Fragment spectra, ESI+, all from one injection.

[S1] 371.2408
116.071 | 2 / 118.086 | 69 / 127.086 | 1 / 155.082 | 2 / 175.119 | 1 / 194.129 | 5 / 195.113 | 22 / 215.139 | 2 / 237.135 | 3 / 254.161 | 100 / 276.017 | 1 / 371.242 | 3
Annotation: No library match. No confident formula. Small ions: 118.086 C5H12NO2+. Observed at 0.5 min.

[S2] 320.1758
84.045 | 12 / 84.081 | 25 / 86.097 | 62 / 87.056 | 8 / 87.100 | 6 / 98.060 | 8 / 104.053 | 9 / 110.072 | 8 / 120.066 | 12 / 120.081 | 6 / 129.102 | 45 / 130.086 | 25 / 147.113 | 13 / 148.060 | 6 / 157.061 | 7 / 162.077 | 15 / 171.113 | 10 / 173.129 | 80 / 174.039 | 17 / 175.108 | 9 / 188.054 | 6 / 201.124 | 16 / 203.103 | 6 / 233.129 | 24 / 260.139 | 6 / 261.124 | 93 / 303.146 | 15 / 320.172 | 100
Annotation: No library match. No confident formula. Small ions: 173.129 C8H17N2O2+, 171.113 C8H15N2O2+, 157.061 C6H9N2O3+, 147.113 C6H15N2O2+, 129.102 C6H13N2O+, 120.081 C8H10N+, 120.066 C4H10NO3+, 98.060 C5H8NO+, 87.056 C3H7N2O+, 86.097 C5H12N+, 84.081 C5H10N+, 84.045 C4H6NO+. Possible markers: 86.097 (leucine or isoleucine immonium), 84.081 (lysine or pipecolate immonium). Observed at 0.6 min.

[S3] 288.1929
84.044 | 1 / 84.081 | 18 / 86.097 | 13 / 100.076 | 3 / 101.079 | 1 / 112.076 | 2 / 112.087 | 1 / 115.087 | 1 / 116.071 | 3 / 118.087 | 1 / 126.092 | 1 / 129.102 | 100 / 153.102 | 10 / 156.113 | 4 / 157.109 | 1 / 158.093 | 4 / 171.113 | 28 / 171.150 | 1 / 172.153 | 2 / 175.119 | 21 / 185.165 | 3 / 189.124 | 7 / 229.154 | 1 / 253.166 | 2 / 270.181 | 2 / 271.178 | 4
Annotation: C13H26N3O4+; most likely C13H25N3O4 as [M+H]+. No structure assigned. This scan alone may not settle the call. (p = 0.81). Observed at 0.7 min.
Annotated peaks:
- 189.124 C8H17N2O3+
- 171.113 C8H15N2O2+
- 158.093 C6H12N3O2+
- 153.102 C8H13N2O+
- 129.102 C6H13N2O+
- 86.097 C5H12N+
- 84.081 C5H10N+
Candidates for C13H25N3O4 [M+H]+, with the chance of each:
- CC(=O)NC(CCCCN)C(=O)NC(C(=O)O)C(C)C (in silico): 0.15
- other: 0.85

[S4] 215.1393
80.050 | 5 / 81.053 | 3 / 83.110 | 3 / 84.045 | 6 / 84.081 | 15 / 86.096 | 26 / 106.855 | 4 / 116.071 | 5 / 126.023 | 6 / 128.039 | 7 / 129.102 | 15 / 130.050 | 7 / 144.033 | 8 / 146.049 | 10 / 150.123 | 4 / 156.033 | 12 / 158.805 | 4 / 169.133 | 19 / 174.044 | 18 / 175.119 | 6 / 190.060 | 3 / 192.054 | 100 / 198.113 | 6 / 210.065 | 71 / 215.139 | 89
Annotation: Ion formula probably C10H19N2O3+. Possibly formed in the source. Some main peaks are unassigned, so the spectrum may be mixed. Observed at 1.1 min.

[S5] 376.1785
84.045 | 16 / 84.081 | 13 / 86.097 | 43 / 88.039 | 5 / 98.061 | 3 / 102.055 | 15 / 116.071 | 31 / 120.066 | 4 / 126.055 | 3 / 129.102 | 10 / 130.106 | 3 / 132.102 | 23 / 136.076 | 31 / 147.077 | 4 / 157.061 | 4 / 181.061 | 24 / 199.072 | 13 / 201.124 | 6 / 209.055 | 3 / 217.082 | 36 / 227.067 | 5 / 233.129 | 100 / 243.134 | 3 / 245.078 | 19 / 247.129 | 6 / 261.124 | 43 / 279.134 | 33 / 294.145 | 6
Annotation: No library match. No confident formula. Small ions: 136.076 C8H10NO+, 132.102 C6H14NO2+, 116.071 C5H10NO2+, 102.055 C4H8NO2+, 88.039 C3H6NO2+, 86.097 C5H12N+, 84.081 C5H10N+, 84.045 C4H6NO+. Possible markers: 136.076 (tyrosine immonium), 86.097 (leucine or isoleucine immonium), 84.045 (glutamate or glutamine fragment). Observed at 1.5 min.

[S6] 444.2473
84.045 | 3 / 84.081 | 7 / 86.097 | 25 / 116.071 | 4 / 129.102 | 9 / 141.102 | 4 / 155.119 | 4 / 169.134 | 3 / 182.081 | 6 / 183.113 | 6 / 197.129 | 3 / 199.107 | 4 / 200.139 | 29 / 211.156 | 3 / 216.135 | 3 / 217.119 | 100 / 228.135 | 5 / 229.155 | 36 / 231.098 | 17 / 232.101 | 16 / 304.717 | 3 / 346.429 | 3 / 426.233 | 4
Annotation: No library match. No confident formula. Small ions: 129.102 C6H13N2O+, 86.097 C5H12N+, 84.081 C5H10N+. Possible markers: 86.097 (leucine or isoleucine immonium). Observed at 1.7 min.

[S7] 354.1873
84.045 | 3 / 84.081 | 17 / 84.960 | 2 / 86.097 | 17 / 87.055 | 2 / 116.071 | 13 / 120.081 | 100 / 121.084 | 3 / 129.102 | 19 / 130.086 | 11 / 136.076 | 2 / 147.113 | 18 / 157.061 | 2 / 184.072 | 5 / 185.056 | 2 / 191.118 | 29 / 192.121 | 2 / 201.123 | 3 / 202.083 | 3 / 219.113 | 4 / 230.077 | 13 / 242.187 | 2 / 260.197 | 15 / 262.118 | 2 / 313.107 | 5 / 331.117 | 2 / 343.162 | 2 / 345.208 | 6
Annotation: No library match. Tentative formulas, best first: C13H28N3O8+, score 0.42. Small ions: 147.113 C6H15N2O2+, 130.086 C6H12NO2+, 129.102 C6H13N2O+, 120.081 C8H10N+, 116.071 C5H10NO2+, 86.097 C5H12N+, 84.081 C5H10N+. Possible markers: 120.081 (phenylalanine immonium), 84.081 (lysine or pipecolate immonium). Observed at 2.2 min.

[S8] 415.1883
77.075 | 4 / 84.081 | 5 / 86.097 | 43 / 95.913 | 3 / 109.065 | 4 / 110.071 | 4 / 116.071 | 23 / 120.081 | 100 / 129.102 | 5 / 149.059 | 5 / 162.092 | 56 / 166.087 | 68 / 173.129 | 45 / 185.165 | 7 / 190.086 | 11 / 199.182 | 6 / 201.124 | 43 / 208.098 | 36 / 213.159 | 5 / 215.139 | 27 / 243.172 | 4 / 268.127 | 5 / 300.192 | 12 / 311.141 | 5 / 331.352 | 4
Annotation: Ion formula probably C22H27N2O6+. Another ion of the same compound would help confirm this. (p = 0.56). Observed at 2.3 min.
Annotated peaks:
- 311.141 C18H19N2O3+
- 215.139 C10H19N2O3+
- 213.159 C11H21N2O2+
- 208.098 C11H14NO3+
- 201.124 C9H17N2O3+
- 190.086 C11H12NO2+
- 185.165 C10H21N2O+
- 173.129 C8H17N2O2+
- 166.087 C9H12NO2+
- 162.092 C10H12NO+
- 149.059 C9H9O2+
- 129.102 C6H13N2O+
- 120.081 C8H10N+
- 116.071 C5H10NO2+
- 86.097 C5H12N+
- 84.081 C5H10N+

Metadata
Species: Bacillus subtilis
Acquired on: Q Exactive
Study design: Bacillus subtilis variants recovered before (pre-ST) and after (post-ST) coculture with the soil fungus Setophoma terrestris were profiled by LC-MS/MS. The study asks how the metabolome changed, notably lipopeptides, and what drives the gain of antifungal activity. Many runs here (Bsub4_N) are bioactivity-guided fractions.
Data set: Bacillus-Fungus interaction IV
